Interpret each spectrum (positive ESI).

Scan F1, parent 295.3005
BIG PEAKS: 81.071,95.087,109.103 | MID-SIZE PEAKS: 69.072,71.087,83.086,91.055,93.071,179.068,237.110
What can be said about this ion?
Tentative formulas, best first: C20H39O+, score 0.85. Under C20H39O+: fragments: 109.103 C8H13+, 95.087 C7H11+, 93.071 C7H9+, 83.086 C6H11+, 81.071 C6H9+, 71.087 C5H11+. RT = 7.3 min

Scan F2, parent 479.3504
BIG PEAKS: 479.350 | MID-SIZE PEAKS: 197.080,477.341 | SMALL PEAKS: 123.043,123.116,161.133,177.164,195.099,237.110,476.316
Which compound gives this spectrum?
By mass alone: 161.133 C12H17+. RT = 7.6 min

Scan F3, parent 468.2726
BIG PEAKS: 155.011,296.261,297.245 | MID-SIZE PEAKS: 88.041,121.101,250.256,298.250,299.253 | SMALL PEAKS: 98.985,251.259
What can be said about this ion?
Tentatively the lipid LPS O-15:1 (C21H42NO8P, [M+H]+). Confidence 0.77. RT = 6.2 min.
Peak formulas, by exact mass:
m/z 297.245 C18H33O3+
m/z 296.261 C18H34NO2+
m/z 250.256 C17H32N+
m/z 155.011 C3H8O5P+
m/z 121.101 C9H13+
m/z 98.985 H4O4P+
m/z 88.041 C3H6NO2+

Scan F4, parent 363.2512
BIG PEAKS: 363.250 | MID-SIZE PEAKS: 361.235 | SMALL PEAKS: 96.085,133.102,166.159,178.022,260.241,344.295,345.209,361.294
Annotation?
By mass alone: 166.159 C11H20N+, 133.102 C10H13+. RT = 5.6 min

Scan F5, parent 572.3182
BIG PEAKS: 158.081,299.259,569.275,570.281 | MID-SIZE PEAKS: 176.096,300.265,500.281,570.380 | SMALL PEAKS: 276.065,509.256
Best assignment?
Unknown. RT = 6.1 min

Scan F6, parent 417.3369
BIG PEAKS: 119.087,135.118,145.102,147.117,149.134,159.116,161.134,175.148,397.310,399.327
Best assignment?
The ion is C27H45O3+. Confidence 1.00. RT = 7.0 min.
Peak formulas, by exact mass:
m/z 399.327 C27H43O2+
m/z 175.148 C13H19+
m/z 161.134 C12H17+
m/z 149.134 C11H17+
m/z 147.117 C11H15+
m/z 145.102 C11H13+
m/z 135.118 C10H15+
m/z 119.087 C9H11+
Candidates, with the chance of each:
3beta,7beta-Dihydroxy-5beta-cholestan-26-oic acid, CC(CCCC(C)C1CCC2C3C(O)CC4CC(O)CCC4(C)C3CCC12C)C(=O)O as [M+H-H2O]+: 0.15
3beta,12alpha-Dihydroxy-5beta-cholestan-26-oic acid, CC(CCCC(C)C1CCC2C3CCC4CC(O)CCC4(C)C3CC(O)C12C)C(=O)O as [M+H-H2O]+: 0.05
3-hydroxy-5-cholestenoic acid, CC(CCCC(C)C1CCC2C3CC=C4CC(O)CCC4(C)C3CCC12C)C(=O)O as [M+H]+: 0.04
other: 0.76

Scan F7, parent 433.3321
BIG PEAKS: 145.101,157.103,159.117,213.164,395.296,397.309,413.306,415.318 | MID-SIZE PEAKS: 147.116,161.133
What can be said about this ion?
The ion is C27H45O4+. RT = 6.7 min

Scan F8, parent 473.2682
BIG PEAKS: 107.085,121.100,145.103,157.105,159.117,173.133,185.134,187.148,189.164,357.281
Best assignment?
By mass alone: 173.133 C13H17+, 159.117 C12H15+, 145.103 C11H13+. RT = 5.2 min

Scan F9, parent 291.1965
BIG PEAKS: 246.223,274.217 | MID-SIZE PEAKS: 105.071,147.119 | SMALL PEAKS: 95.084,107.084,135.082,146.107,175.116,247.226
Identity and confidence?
Ion formula probably C18H27O3+. Much of the strong signal is not assigned to this ion. RT = 5.0 min

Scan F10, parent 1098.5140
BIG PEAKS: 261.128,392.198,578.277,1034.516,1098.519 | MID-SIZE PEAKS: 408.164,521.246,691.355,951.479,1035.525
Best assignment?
The ion is C56H76N9O10S2+. Confidence 0.92. RT = 5.7 min

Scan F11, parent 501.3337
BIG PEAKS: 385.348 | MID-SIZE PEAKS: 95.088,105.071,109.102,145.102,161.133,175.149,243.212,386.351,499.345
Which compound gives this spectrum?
Ion formula probably C27H50O6P+. This scan alone may not settle the call. RT = 6.1 min

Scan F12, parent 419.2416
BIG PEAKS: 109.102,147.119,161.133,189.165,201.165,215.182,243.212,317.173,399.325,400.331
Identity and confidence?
Mass differences fit C6H8O6 to 243.212. By mass alone: 161.133 C12H17+, 147.119 C11H15+, 109.102 C8H13+. RT = 6.9 min

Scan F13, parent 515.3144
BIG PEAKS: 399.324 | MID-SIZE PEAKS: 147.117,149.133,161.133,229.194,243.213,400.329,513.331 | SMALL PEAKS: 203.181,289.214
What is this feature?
Tentative formulas, best first: C26H47N2O6S+, score 0.12. By mass alone: 161.133 C12H17+, 149.133 C11H17+, 147.117 C11H15+. RT = 6.0 min

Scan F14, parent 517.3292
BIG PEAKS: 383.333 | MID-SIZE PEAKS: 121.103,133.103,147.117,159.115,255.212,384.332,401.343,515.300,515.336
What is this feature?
The ion is C27H50O7P+. Much of the strong signal is not assigned to this ion. RT = 5.4 min

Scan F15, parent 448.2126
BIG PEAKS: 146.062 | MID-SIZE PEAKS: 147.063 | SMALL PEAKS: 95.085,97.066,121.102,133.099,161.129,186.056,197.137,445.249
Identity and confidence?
By mass alone: 121.102 C9H13+. RT = 5.3 min

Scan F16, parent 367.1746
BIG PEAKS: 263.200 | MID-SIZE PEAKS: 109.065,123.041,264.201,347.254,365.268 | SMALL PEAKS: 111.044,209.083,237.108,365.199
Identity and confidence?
Ion formula probably C17H28NaO7+. The call may need more than this one scan. Confidence 0.64. RT = 7.7 min.
Peak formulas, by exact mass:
m/z 209.083 C11H13O4+
m/z 111.044 C6H7O2+
m/z 109.065 C7H9O+

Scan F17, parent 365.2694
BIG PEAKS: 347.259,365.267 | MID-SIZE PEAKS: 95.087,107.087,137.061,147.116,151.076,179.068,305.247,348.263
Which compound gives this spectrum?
Tentative formulas, best first: C22H37O4+, score 0.93. Under C22H37O4+: main product ions: 347.259 C22H35O3+, 305.247 C20H33O2+, 151.076 C9H11O2+, 137.061 C8H9O2+, 107.087 C8H11+, 95.087 C7H11+. Mass differences fit H2O to 347.259. RT = 7.6 min

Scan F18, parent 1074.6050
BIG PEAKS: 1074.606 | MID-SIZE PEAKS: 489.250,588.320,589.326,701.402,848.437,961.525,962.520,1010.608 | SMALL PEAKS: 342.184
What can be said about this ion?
[M+H]+ of C56H83N9O10S; a weak lead is CCC(C)C1N=C(O)C(CC(C)C)N=C(O)C(CC[S+](C)[O-])N=C(O)C(C(C)CC)N=C(O)C(C(C)C)N=C(O)C(Cc2ccccc2)N=C(O)C(Cc2ccccc2)N=C(O)C2CCCN2C(=O)C2CCCN2C1=O or something close to it. Confidence 0.51. RT = 6.0 min.
Candidates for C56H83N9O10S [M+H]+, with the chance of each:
CCC(C)C1N=C(O)C(CC(C)C)N=C(O)C(CC[S+](C)[O-])N=C(O)C(C(C)CC)N=C(O)C(C(C)C)N=C(O)C(Cc2ccccc2)N=C(O)C(Cc2ccccc2)N=C(O)C2CCCN2C(=O)C2CCCN2C1=O: 0.39
Cyclolinopeptide C, CCC(C)C1NC(=O)C(CC[S+](C)[O-])NC(=O)C(C(C)CC)NC(=O)C(C(C)C)NC(=O)C(Cc2ccccc2)NC(=O)C(Cc2ccccc2)NC(=O)C2CCCN2C(=O)C2CCCN2C(=O)C(C(C)CC)NC1=O: 0.12
other: 0.49

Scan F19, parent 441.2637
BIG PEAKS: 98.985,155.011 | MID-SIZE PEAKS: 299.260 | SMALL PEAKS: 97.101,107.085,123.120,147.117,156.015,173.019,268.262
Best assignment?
Tentatively the lipid LPG O-14:1 (C20H41O8P, [M+H]+). Confidence 0.50. RT = 6.2 min.
Peak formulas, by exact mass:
m/z 299.260 C18H35O3+
m/z 155.011 C3H8O5P+
m/z 147.117 C11H15+
m/z 107.085 C8H11+
m/z 98.985 H4O4P+

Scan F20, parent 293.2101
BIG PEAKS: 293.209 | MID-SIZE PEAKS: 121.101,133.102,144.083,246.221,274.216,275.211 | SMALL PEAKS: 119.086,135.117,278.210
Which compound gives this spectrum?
By mass alone: 135.117 C10H15+, 133.102 C10H13+, 121.101 C9H13+, 119.086 C9H11+. RT = 5.4 min

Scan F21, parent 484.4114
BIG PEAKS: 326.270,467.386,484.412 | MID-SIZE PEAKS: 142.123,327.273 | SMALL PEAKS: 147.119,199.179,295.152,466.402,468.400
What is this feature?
Ion formula probably C27H54N3O4+. Confidence 0.57. RT = 5.1 min.
Peak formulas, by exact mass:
m/z 484.412 precursor
m/z 467.386 C27H51N2O4+
m/z 466.402 C27H52N3O3+
m/z 326.270 C19H36NO3+
m/z 147.119 C11H15+
m/z 142.123 C8H16NO+

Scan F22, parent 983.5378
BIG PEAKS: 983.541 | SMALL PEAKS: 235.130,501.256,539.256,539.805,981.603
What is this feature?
Ion formula probably C52H80NaO16+. RT = 7.1 min

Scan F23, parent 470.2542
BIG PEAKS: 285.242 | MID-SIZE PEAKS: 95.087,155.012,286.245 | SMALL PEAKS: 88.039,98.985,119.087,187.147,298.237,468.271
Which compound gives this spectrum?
Ion formula probably C20H41NO9P+. RT = 5.8 min

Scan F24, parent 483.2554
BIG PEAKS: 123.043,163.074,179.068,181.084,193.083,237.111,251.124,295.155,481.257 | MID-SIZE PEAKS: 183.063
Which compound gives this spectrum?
Unassigned. RT = 9.2 min

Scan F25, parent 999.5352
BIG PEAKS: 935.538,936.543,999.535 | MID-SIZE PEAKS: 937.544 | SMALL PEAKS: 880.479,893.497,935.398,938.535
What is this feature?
Likely formula C51H76N8O9S ([M+Na]+, ion C51H76N8NaO9S+). Confidence 0.85. RT = 6.3 min.
Candidates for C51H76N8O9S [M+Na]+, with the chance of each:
CCC(C)C1N=C(O)C(Cc2ccccc2)N=C(O)C(CC(C)C)N=C(O)C2CCCN2C(=O)C(Cc2ccccc2)N=C(O)C(C(C)C)N=C(O)C(CC(C)C)N=C(O)C(CC[S+](C)[O-])N=C1O: 0.43
Cyclolinopeptide E, CCC(C)C1NC(=O)C(Cc2ccccc2)NC(=O)C(C(C)CC)NC(=O)C2CCCN2C(=O)C(Cc2ccccc2)NC(=O)C(C(C)C)NC(=O)C(C(C)CC)NC(=O)C(CC[S+](C)[O-])NC1=O: 0.10
other: 0.47

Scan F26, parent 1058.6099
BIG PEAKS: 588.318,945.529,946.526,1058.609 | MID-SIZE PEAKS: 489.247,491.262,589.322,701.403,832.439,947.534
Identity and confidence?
Likely formula C56H83N9O9S ([M+H]+, ion C56H84N9O9S+). Confidence 0.89. RT = 6.8 min.
Candidates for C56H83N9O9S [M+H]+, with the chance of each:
Cyclolinopeptide B, CCC(C)C1NC(=O)C(C(C)C)NC(=O)C(Cc2ccccc2)NC(=O)C(Cc2ccccc2)NC(=O)C2CCCN2C(=O)C2CCCN2C(=O)C(C(C)CC)NC(=O)C(CC(C)C)NC(=O)C(CCSC)NC1=O: 0.47
CCC(C)C1NC(=O)C(CCSC)NC(=O)C(C(C)CC)NC(=O)C(C(C)C)NC(=O)C(Cc2ccccc2)NC(=O)C(Cc2ccccc2)NC(=O)C2CCCN2C(=O)C2CCCN2C(=O)C(C(C)CC)NC1=O: 0.13
other: 0.40

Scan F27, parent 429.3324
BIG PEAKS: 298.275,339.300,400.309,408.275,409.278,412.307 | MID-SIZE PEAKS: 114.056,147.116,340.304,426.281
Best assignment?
Mass differences fit NH3 to 412.307. By mass alone: 114.056 C5H8NO2+. RT = 5.2 min

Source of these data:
Species: Ceratotherium simum simum
Acquired on: maXis
Preparation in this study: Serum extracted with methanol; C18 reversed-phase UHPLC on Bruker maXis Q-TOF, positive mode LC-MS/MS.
Sample: extract: methanol; material: serum
Data set: SD Zoo - Rhino serum - 2020
Tags: Rhino, serum metabolome
Repository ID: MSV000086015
